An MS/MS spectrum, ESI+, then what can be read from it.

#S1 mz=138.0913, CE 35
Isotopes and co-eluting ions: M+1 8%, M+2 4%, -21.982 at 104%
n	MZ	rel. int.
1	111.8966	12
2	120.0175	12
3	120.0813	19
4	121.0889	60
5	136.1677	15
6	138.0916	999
C8H12NO+; most likely C8H11NO as [M+H]+. No structure assigned. (p = 0.88). tR 26.2 min.
Peaks:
120.0813 C8H10N+ (H2O lost)
138.0916 C8H12NO+ precursor

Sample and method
Source: Mus musculus
Acquired on: Thermo Q Exactive Orbitrap
This injection: treatment: IL-2 and IL-15 stimulation; material: primary NK cells from spleen
Study: Primary human and mouse NK cell metabolomics
